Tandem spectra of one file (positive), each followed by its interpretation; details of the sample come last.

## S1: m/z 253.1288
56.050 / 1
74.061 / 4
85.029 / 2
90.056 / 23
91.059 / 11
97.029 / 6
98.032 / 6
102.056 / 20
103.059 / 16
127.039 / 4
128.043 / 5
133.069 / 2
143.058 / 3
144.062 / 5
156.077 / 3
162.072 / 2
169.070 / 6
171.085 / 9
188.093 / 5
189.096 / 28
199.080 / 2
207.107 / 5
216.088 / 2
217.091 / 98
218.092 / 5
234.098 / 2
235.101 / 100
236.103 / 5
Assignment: Small ions: 102.056 C4H8NO2+, 90.056 C3H8NO2+. No confident formula. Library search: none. RT = 1.5 min

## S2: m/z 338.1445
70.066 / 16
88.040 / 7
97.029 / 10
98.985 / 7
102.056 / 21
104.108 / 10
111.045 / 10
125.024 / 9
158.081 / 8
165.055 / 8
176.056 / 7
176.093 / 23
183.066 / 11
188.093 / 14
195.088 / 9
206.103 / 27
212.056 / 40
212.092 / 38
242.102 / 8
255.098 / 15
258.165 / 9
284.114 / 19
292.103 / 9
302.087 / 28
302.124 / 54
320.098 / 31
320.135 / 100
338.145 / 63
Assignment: C13H24NO9+; most likely C13H23NO9 as [M+H]+. No structure assigned. RT = 1.5 min.
Fragment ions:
70.066: C4H8N+
88.040: C3H6NO2+
97.029: C5H5O2+
102.056: C4H8NO2+
104.108: C5H14NO+
111.045: C6H7O2+
125.024: C6H5O3+
158.081: C7H12NO3+
165.055: C9H9O3+
176.056: C6H10NO5+
176.093: C7H14NO4+
183.066: C9H11O4+
188.093: C8H14NO4+
195.088: C7H15O6+
206.103: C8H16NO5+
212.092: C10H14NO4+
284.114: C13H18NO6+ (3 H2O lost)
292.103: C11H18NO8+ (C2H6O lost)
320.135: C13H22NO8+ (H2O lost)
338.145: precursor

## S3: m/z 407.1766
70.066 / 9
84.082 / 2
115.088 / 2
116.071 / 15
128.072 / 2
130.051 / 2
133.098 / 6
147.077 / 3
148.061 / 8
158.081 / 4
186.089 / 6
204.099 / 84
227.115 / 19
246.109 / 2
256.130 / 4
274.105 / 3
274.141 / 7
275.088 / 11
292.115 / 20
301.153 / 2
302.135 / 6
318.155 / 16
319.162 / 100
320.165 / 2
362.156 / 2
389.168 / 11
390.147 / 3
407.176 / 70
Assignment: Mass differences fit H2O to 389.168, C6H12O6 to 227.115, C8H13NO5 to 204.099. Formula candidates: C15H27N4O9+ 0.87. Top candidate: [M+H]+ of C15H26N4O9. If C15H27N4O9+: assigned ions: 389.168 C15H25N4O8+, 319.162 C12H23N4O6+, 302.135 C12H20N3O6+, 292.115 C10H18N3O7+, 275.088 C10H15N2O7+, 274.141 C11H20N3O5+, 256.130 C11H18N3O4+, 227.115 C9H15N4O3+, 204.099 C7H14N3O4+, 186.089 C7H12N3O3+, 148.061 C5H10NO4+, 133.098 C5H13N2O2+, 116.071 C5H10NO2+, 70.066 C4H8N+. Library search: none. RT = 1.5 min

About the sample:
Source given for the study: cereal vinegar sediment (food)
Mass spectrometer: Q Exactive HF-X
Material: cereal vinegar sediment
Method: positive mode, HSS T3, Q Exactive HF-X
Extract: 80% methanol
Data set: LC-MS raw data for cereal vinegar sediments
Keywords: cereal vinegar sediment, LC-MS
Repository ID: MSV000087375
